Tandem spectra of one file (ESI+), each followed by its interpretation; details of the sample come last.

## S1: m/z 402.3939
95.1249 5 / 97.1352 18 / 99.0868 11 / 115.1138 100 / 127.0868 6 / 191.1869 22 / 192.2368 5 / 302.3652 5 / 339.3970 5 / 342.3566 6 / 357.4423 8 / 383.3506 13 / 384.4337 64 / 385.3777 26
Best ion formula, uncertain: C24H52NO3+. Much of the strong signal is not assigned to this ion. Retention 40.5 min.

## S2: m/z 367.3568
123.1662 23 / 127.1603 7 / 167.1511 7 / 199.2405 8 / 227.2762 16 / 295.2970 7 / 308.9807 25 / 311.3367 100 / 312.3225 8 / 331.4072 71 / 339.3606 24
Best ion formula, uncertain: C24H47O2+. Much of the strong signal is not assigned to this ion. Retention 40.5 min.

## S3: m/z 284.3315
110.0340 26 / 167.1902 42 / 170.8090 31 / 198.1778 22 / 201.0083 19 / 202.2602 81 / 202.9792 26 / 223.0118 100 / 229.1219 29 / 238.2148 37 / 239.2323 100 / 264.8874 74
Best ion formula, uncertain: C19H42N+. A better scan would help confirm this. Much of the strong signal is not assigned to this ion. Retention 40.6 min.

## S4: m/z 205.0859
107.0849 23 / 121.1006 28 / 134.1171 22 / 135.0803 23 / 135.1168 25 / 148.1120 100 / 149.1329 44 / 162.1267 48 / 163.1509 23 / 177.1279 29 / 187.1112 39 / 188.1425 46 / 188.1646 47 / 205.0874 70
Best ion formula, uncertain: C12H13O3+. The call may need more than this one scan. Retention 40.6 min.

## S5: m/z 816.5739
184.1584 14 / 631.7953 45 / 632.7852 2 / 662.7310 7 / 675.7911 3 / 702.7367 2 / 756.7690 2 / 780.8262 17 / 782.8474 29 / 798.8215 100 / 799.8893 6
Best ion formula, uncertain: C44H83NO10P+. A better scan would help confirm this. Much of the strong signal is not assigned to this ion. Retention 40.7 min.

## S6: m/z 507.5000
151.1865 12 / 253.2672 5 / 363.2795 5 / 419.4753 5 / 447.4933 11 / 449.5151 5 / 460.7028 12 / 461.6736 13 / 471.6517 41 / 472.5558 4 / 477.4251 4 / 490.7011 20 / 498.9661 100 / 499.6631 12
Likely inorganic or metal-containing ion. Estimated probability 0.65. Retention 41.0 min.

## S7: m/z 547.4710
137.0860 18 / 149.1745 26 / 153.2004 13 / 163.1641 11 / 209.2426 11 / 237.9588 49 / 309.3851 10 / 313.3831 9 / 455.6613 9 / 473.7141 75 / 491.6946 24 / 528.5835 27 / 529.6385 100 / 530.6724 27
Ion formula C35H63O4+; adduct and structure open. A better scan would help confirm this. Retention 41.2 min.

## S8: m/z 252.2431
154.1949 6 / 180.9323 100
Ion formula C15H30N3+; adduct and structure open. A better scan would help confirm this. Much of the strong signal is not assigned to this ion. Retention 41.2 min.

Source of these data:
Species: Homo sapiens
Acquired on: LTQ Orbitrap Velos
Material: primary human airway epithelial cells
Time: 48 h
Method: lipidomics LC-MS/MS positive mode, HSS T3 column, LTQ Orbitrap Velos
Treatment: icMERS-CoV infection
Dataset: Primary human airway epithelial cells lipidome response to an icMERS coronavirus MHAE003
